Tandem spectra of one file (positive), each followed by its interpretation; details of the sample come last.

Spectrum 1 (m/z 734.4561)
S, over 33%: 70.0652 [C4H8N+]	110.0713 [C5H8N3+]	235.1188 [C11H15N4O2+]	550.3340 [C26H44N7O6+]	734.4551 [C35H60N9O8+ (precursor)]
M, 8 to 33%: 86.0964 [C5H12N+]	136.0869 [C7H10N3+]	157.1334 [C8H17N2O+]	162.1025 [C9H12N3+]	166.0611 [C7H8N3O2+]	181.1087 [C8H13N4O+]	207.1241 [C10H15N4O+]	209.1033 [C9H13N4O2+]	306.1556	419.2392	490.2761 [C23H36N7O5+]	603.3621
W, up to 8%: 83.0604	95.0604 [C5H7N2+]	138.0663 [C6H8N3O+]	164.0817 [C8H10N3O+]	185.1283 [C9H17N2O2+]	217.1083 [C11H13N4O+]	219.0880 [C10H11N4O2+]	249.1712 [C13H21N4O+]	304.1772 [C15H22N5O2+]	391.2431	462.2833
Ion C35H60N9O8+, likely [M+H]+ of C35H59N9O8; structure open. Likely class: Polypeptides. Confidence 0.84. Retention 250 s.

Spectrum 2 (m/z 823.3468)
S, over 33%: 70.0651 [C4H8N+]	84.0444 [C4H6NO+]	86.0964 [C5H12N+]	102.0550 [C4H8NO2+]	120.0807 [C8H10N+]	201.1234 [C9H17N2O3+]
M, 8 to 33%: 70.0287 [C3H4NO+]	88.0393 [C3H6NO2+]	130.0501 [C5H8NO3+]	141.0661 [C6H9N2O2+]	141.1019 [C7H13N2O+]	159.0761 [C6H11N2O3+]	166.0864 [C9H12NO2+]	181.0607 [C8H9N2O3+]	183.1130 [C9H15N2O2+]	187.0713 [C7H11N2O4+]	200.0707 [C12H10NO2+]	229.1177 [C10H17N2O4+]	241.0806 [C8H11N5O4+•]	286.1390 [C12H20N3O5+]	316.1139	409.1715	415.1825	544.2242	595.2344	658.2664 [C26H40N7O13+]	806.3151
W, up to 8%: 170.0450 [C7H8NO4+]
[M+H]+ of C35H50N8O15; a weak lead is CC(C)CC(NC(=O)C(N)CC(=O)O)C(=O)NCC(=O)NC(CCC(=O)O)C(=O)NC(CCC(=O)O)C(=O)NC(CC(N)=O)C(=O)NC(Cc1ccccc1)C(=O)O or something close to it. Likely class: Polypeptides. Confidence 0.51. Retention 236 s.
Possible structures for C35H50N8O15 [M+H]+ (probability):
CC(C)CC(NC(=O)C(N)CC(=O)O)C(=O)NCC(=O)NC(CCC(=O)O)C(=O)NC(CCC(=O)O)C(=O)NC(CC(N)=O)C(=O)NC(Cc1ccccc1)C(=O)O 0.51
other 0.49

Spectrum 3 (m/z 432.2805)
S, over 33%: 89.0597 [C4H9O2+ from *CCOCCO]	133.0859 [C6H13O3+ from *CCOCCOCCO]	415.2531 [C18H39O10+ (NH3 lost)]
M, 8 to 33%: 177.1121 [C8H17O4+ from *CCOCCOCCOCCO]
W, up to 8%: 70.0651	72.0808	86.0964	87.0441 [C4H7O2+]	221.1380 [C10H21O5+ from *CCOCCOCCOCCOCCO]	327.2023	371.2275
[M+NH4]+ of C18H38O10, probably Nonaethylene glycol, OCCOCCOCCOCCOCCOCCOCCOCCOCCO. Likely class: Organooxygen compounds. Confidence 0.88. Retention 237 s.
Possible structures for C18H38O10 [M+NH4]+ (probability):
Nonaethylene glycol, OCCOCCOCCOCCOCCOCCOCCOCCOCCO 0.88
other 0.12

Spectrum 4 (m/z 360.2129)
S, over 33%: 86.0964 [C5H12N+]	201.1233 [C9H17N2O3+]
M, 8 to 33%: 88.0393 [C3H6NO2+]	132.1019 [C6H14NO2+]	141.1022 [C7H13N2O+]	156.1019 [C8H14NO2+]	229.1181 [C10H17N2O4+]
W, up to 8%: 69.0700	70.0651 [C4H8N+]	73.0284	87.0997	98.0237	100.0392	138.0913 [C8H12NO+]	143.1181	173.1283 [C8H17N2O2+]	183.1129 [C9H15N2O2+]	184.0967
[M+H]+ of C16H29N3O6; a weak lead is Asp-Leu-Ile, CCC(C)C(NC(=O)C(CC(C)C)NC(=O)C(N)CC(=O)O)C(=O)O or something close to it. Likely class: Polypeptides. Confidence 0.51. Retention 244 s.
Possible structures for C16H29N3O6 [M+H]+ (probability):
Asp-Ile-Ile, CCC(C)C(NC(=O)C(NC(=O)C(N)CC(=O)O)C(C)CC)C(=O)O 0.11
Asp-Leu-Ile, CCC(C)C(NC(=O)C(CC(C)C)NC(=O)C(N)CC(=O)O)C(=O)O 0.08
Asp-Leu-Leu, CC(C)CC(NC(=O)C(CC(C)C)NC(=O)C(N)CC(=O)O)C(=O)O 0.07
Asp-Ile-Leu, CCC(C)C(NC(=O)C(N)CC(=O)O)C(=O)NC(CC(C)C)C(=O)O 0.07
other 0.67

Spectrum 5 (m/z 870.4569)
S, over 33%: 70.0651 [C4H8N+]
M, 8 to 33%: 84.0444 [C4H6NO+]	86.0964 [C5H12N+]	185.0920 [C8H13N2O3+]	213.0868 [C9H13N2O4+]	287.1346	398.1663	628.3293
W, up to 8%: 72.0807 [C4H10N+]	75.0552	88.0392	101.0709 [C4H9N2O+]	102.0550	129.0659	173.0556	183.1125 [C9H15N2O2+]	186.0873 [C7H12N3O3+]	190.0821	215.1391	269.1241	270.1081 [C11H16N3O5+]	380.1565	497.2346	622.2821	640.2933	721.3501	739.3594 [C32H51N8O12+]	870.4562 [C38H64N9O14+ (precursor)]
Ion C38H64N9O14+, likely [M+H]+ of C38H63N9O14; structure open. Likely class: Polypeptides. Confidence 0.73. Retention 248 s.

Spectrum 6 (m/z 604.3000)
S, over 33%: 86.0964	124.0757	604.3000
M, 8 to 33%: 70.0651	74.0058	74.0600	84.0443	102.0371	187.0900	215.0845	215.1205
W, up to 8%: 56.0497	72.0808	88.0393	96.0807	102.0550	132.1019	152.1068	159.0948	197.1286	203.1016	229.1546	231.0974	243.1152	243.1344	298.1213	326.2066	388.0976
Small ions: 152.1068 C9H14NO+, 132.1019 C6H14NO2+, 124.0757 C7H10NO+, 102.0550 C4H8NO2+, 96.0807 C6H10N+, 88.0393 C3H6NO2+, 86.0964 C5H12N+, 84.0443 C4H6NO+, 74.0600 C3H8NO+, 72.0808 C4H10N+, 70.0651 C4H8N+, 56.0497 C3H6N+. Commonly read as 86.0964 (leucine or isoleucine immonium), 84.0443 (glutamate or glutamine fragment), 70.0651 (proline immonium), though other structures fit. Retention 246 s.

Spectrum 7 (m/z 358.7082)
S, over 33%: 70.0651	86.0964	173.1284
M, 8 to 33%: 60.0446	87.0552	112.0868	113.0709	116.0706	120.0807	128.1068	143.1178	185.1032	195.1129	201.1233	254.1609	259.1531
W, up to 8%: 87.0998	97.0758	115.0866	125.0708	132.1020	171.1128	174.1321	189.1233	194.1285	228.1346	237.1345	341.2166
Small ions: 143.1178 C7H15N2O+, 128.1068 C7H14NO+, 120.0807 C8H10N+, 116.0706 C5H10NO2+, 115.0866 C5H11N2O+, 113.0709 C5H9N2O+, 112.0868 C5H10N3+, 87.0552 C3H7N2O+, 86.0964 C5H12N+, 70.0651 C4H8N+, 60.0446 C2H6NO+. Commonly read as 86.0964 (leucine or isoleucine immonium), 70.0651 (proline immonium), though other structures fit. Retention 243 s.

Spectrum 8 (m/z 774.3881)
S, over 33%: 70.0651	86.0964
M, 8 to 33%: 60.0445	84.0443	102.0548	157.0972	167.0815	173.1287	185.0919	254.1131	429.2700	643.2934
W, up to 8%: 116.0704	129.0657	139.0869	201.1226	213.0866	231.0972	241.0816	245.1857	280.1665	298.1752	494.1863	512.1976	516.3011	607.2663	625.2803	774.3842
Small ions: 173.1287 C8H17N2O2+, 167.0815 C8H11N2O2+, 157.0972 C7H13N2O2+, 102.0548 C4H8NO2+, 86.0964 C5H12N+, 84.0443 C4H6NO+, 70.0651 C4H8N+, 60.0445 C2H6NO+. Commonly read as 86.0964 (leucine or isoleucine immonium), 84.0443 (glutamate or glutamine fragment), 70.0651 (proline immonium), though other structures fit. Retention 249 s.

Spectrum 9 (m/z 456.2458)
S, over 33%: 70.0651 [C4H8N+]	72.0808 [C4H10N+]	86.0964 [C5H12N+]	229.1544 [C11H21N2O3+]	297.1557 [C13H21N4O4+]
M, 8 to 33%: 129.1022 [C6H13N2O+]	169.0608 [C7H9N2O3+]	200.1391 [C9H18N3O2+]	228.1341 [C10H18N3O3+]	325.1508 [C14H21N4O5+]
W, up to 8%: 55.0545 [C4H7+]	69.0699	84.0444 [C4H6NO+]	87.0553	96.0807	116.0704 [C5H10NO2+]	127.0863	132.1018 [C6H14NO2+]	141.0659	141.1020	155.0813 [C7H11N2O2+]	155.1180 [C8H15N2O+]	183.1129 [C9H15N2O2+]	183.1485	212.1027	297.1908	325.1862	341.2179 [C16H29N4O4+]
Ion C20H34N5O7+, likely [M+H]+ of C20H33N5O7; structure open. Confidence 0.74. Retention 247 s.

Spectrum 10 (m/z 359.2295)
S, over 33%: 70.0651 [C4H8N+]	86.0964 [C5H12N+]	173.1284 [C8H17N2O2+]
M, 8 to 33%: 60.0445 [C2H6NO+]	87.0553 [C3H7N2O+]	116.0705 [C5H10NO2+]	143.1179 [C7H15N2O+]	201.1230 [C9H17N2O3+]	228.1341 [C10H18N3O3+]	254.1610
W, up to 8%: 71.0684	87.0998	112.0869 [C5H10N3+]	113.0708 [C5H9N2O+]	115.0866 [C5H11N2O+]	120.0808 [C8H10N+]	128.1070 [C7H14NO+]	132.1020	174.1320	185.1032 [C7H13N4O2+]	189.1234 [C8H17N2O3+]	194.1292	195.1130 [C10H15N2O2+]	237.1345	259.1528	263.1389	341.2180
Ion C16H31N4O5+, likely [M+H]+ of C16H30N4O5; structure open. This scan alone may not settle the call. Confidence 0.81. Retention 244 s.
Possible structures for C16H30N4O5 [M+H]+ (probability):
Leu-Asn-Ile, CCC(C)C(NC(=O)C(CC(N)=O)NC(=O)C(N)CC(C)C)C(=O)O 0.14
Ile-Asn-Ile, CCC(C)C(N)C(=O)NC(CC(N)=O)C(=O)NC(C(=O)O)C(C)CC 0.09
Ile-Asn-Leu, CCC(C)C(N)C(=O)NC(CC(N)=O)C(=O)NC(CC(C)C)C(=O)O 0.05
Leu-Asn-Leu, CC(C)CC(N)C(=O)NC(CC(N)=O)C(=O)NC(CC(C)C)C(=O)O 0.05
other 0.67

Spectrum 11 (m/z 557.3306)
S, over 33%: 70.0652 [C4H8N+]	86.0963 [C5H12N+]	155.0816 [C7H11N2O2+]
M, 8 to 33%: 127.0864 [C6H11N2O+]	229.1539 [C11H21N2O3+]	313.1518	398.2393 [C18H32N5O5+]	399.2601 [C19H35N4O5+]	408.2240 [C19H30N5O5+]	426.2346 [C19H32N5O6+]	557.3297 [C25H45N6O8+ (precursor)]
W, up to 8%: 60.0447	72.0809	74.0601 [C3H8NO+]	84.0444	105.0660	110.0718	120.0812 [C8H10N+]	143.1183 [C7H15N2O+]	172.1082 [C7H14N3O2+]	212.1031 [C9H14N3O3+]	216.0981	238.1184	240.1709 [C12H22N3O2+]	268.1663 [C13H22N3O3+]	295.1407	297.1920 [C14H25N4O3+]	539.3153
Best ion formula, uncertain: C25H45N6O8+. Confidence 0.68. Retention 251 s.

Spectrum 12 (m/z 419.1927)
S, over 33%: 72.0808 [C4H10N+]	86.0964 [C5H12N+]	120.0809 [C8H10N+]	146.0600 [C9H8NO+]	187.1076 [C8H15N2O3+]	188.0704 [C11H10NO2+]	205.0972 [C11H13N2O2+]
M, 8 to 33%: 57.0701 [C4H9+]	70.0652 [C4H8N+]	71.0856 [C5H11+]	84.0808 [C5H10N+]	85.1011 [C6H13+]	88.0393 [C3H6NO2+]	118.0649 [C8H8N+]	127.0866 [C6H11N2O+]	129.1021 [C6H13N2O+]	132.0806 [C9H10N+]	142.0865 [C7H12NO2+]	143.0451 [C5H7N2O3+]	144.0804 [C10H10N+]	149.0233 [C8H5O3+]	159.0916 [C10H11N2+]	169.0967 [C8H13N2O2+]	215.1022 [C9H15N2O4+]	274.1190 [C14H16N3O3+]	302.1128 [C15H16N3O4+]
W, up to 8%: 82.0652 [C5H8N+]	170.0596 [C11H8NO+]
[M+H]+ of C20H26N4O6; a weak lead is CC(C)C(NC(=O)C(N)CC(=O)O)C(=O)NC(Cc1c[nH]c2ccccc12)C(=O)O or something close to it. Likely class: Polypeptides. Confidence 0.69. Retention 237 s.
Possible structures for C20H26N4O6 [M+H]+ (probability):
CC(C)C(NC(=O)C(N)CC(=O)O)C(=O)NC(Cc1c[nH]c2ccccc12)C(=O)O 0.69
other 0.31

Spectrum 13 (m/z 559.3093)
S, over 33%: 84.0443 [C4H6NO+]	86.0964 [C5H12N+]	101.0709 [C4H9N2O+]	201.1232 [C9H17N2O3+]	357.1763 [C15H25N4O6+]
M, 8 to 33%: 69.0698 [C5H9+]	70.0651 [C4H8N+]	83.0602 [C4H7N2+]	88.0394 [C3H6NO2+]	90.0548 [C3H8NO2+]	141.1021 [C7H13N2O+]	156.1019 [C8H14NO2+]	196.1444 [C10H18N3O+]	197.1281 [C10H17N2O2+]	229.1183 [C10H17N2O4+]	242.1494 [C11H20N3O3+]	313.1864	331.1964 [C14H27N4O5+]	470.2593 [C21H36N5O7+ (C3H7NO2 lost)]
W, up to 8%: 56.0497 [C3H6N+]	72.0808 [C4H10N+]	129.0657 [C5H9N2O2+]	141.0657 [C6H9N2O2+]	183.1125 [C9H15N2O2+]	200.1394	214.1548 [C10H20N3O2+]	246.1445 [C10H20N3O4+]	314.1719 [C14H24N3O5+]
Ion C24H43N6O9+, likely [M+H]+ of C24H42N6O9; structure open. Confidence 0.80. Retention 237 s.
Possible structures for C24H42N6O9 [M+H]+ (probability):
CC(C)CC(NC(=O)C(N)CC(=O)O)C(=O)NC(CCC(N)=O)C(=O)NC(CC(C)C)C(=O)NC(C)C(=O)O (in silico) 0.10
other 0.90

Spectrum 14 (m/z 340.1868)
S, over 33%: 70.0652 [C4H8N+]	116.0706 [C5H10NO2+]
M, 8 to 33%: 84.0444 [C4H6NO+]	86.0964 [C5H12N+]	197.1284 [C10H17N2O2+]
W, up to 8%: 225.1232
[M+H]+ of C16H25N3O5; a weak lead is CCC(C)C(NC(=O)C1CCC(=O)N1)C(=O)N1CCCC1C(=O)O or something close to it. Confidence 0.60. Retention 248 s.
Possible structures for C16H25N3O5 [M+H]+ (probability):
CCC(C)C(NC(=O)C1CCC(=O)N1)C(=O)N1CCCC1C(=O)O 0.60
CC(C)CC(NC(=O)C1CCC(=O)N1)C(=O)N1CCCC1C(=O)O 0.11
other 0.29

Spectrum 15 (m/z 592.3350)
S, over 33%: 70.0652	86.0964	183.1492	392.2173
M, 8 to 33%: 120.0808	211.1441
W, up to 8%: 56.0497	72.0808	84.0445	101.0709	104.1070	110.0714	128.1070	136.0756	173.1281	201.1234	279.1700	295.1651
Small ions: 120.0808 C8H10N+, 86.0964 C5H12N+, 72.0808 C4H10N+, 70.0652 C4H8N+. Commonly read as 86.0964 (leucine or isoleucine immonium), 70.0652 (proline immonium), though other structures fit. Retention 240 s.

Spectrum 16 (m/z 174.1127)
S, over 33%: 86.0964 [C5H12N+ (C3H4O3 lost)]
M, 8 to 33%: 128.1070 [C7H14NO+ (CH2O2 lost)]	132.1019 [C6H14NO2+ (C2H2O lost)]
W, up to 8%: 69.0699 [C5H9+]
[M+H]+ of C8H15NO3; a weak lead is N-acetyl-l-leucine, CC(=O)NC(CC(C)C)C(=O)O or something close to it. Likely class: Carboxylic acids and derivatives. Confidence 0.63. Retention 237 s.
Possible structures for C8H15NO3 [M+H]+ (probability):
N-acetyl-l-leucine, CC(=O)NC(CC(C)C)C(=O)O 0.63
N-Acetyl-allo-isoleucine, CCC(C)C(NC(C)=O)C(=O)O 0.06
N-acetyl-d-norleucine, CCCCC(NC(C)=O)C(=O)O 0.06
other 0.25

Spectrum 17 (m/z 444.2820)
S, over 33%: 70.0651 [C4H8N+]	86.0964 [C5H12N+]	229.1545 [C11H21N2O3+]
M, 8 to 33%: 71.0685	72.0808 [C4H10N+]	131.1179 [C6H15N2O+]	200.1392 [C9H18N3O2+]	230.1577	242.1494 [C11H20N3O3+]	313.1873 [C14H25N4O4+]
W, up to 8%: 69.0699 [C5H9+]	84.0444 [C4H6NO+]	84.0807	101.0710	127.0866	129.1018	132.1020 [C6H14NO2+]	141.1023	142.0863	154.0971	166.0863	187.1078 [C8H15N2O3+]	203.1389	205.0966	225.1227 [C11H17N2O3+]	228.1336 [C10H18N3O3+]	263.1385	327.2017
Best ion formula, uncertain: C20H38N5O6+. Confidence 0.69. Retention 238 s.

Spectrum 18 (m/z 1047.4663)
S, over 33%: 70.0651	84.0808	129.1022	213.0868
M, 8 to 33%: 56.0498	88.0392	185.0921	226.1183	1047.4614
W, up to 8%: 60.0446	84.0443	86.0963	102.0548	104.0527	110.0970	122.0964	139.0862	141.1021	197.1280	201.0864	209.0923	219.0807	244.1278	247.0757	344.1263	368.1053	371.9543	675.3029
Small ions: 141.1021 C7H13N2O+, 129.1022 C6H13N2O+, 110.0970 C7H12N+, 102.0548 C4H8NO2+, 88.0392 C3H6NO2+, 86.0963 C5H12N+, 84.0808 C5H10N+, 70.0651 C4H8N+, 60.0446 C2H6NO+, 56.0498 C3H6N+. Commonly read as 84.0808 (lysine or pipecolate immonium), 70.0651 (proline immonium), though other structures fit. Retention 239 s.

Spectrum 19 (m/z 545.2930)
S, over 33%: 70.0652 [C4H8N+]	72.0808 [C4H10N+]	86.0964 [C5H12N+]	114.0549 [C5H8NO2+]	183.0764 [C8H11N2O3+]	240.0977 [C10H14N3O4+]	258.1080 [C10H16N3O5+]	357.1763 [C15H25N4O6+]
M, 8 to 33%: 60.0446 [C2H6NO+]	84.0443 [C4H6NO+]	84.0807 [C5H10N+]	86.0601 [C4H8NO+]	101.0708 [C4H9N2O+]	129.1019 [C6H13N2O+]	141.0656 [C6H9N2O2+]	201.1226 [C9H17N2O3+]	212.1024 [C9H14N3O3+]	229.1543 [C11H21N2O3+]	329.1818	428.2126 [C18H30N5O7+]
W, up to 8%: 55.0545 [C4H7+]	110.0714 [C5H8N3+]	120.0810 [C8H10N+]	143.1179 [C7H15N2O+]	145.0607 [C5H9N2O3+]	189.1232 [C8H17N2O3+]	216.1333	244.1285 [C10H18N3O4+]
Ion C23H41N6O9+, likely [M+H]+ of C23H40N6O9; structure open. This scan alone may not settle the call. Confidence 0.83. Retention 237 s.
Possible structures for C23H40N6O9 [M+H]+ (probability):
CC(=O)NC(C)C(=O)NC(CO)C(=O)NCC(=O)NC(C(=O)NC(C)C(=O)NC(C(=O)O)C(C)C)C(C)C (in silico) 0.15
other 0.85

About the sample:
Species: Homo sapiens
Instrument: Q Exactive
Clinical group: cystic fibrosis
Treatment: before Trikafta
Title: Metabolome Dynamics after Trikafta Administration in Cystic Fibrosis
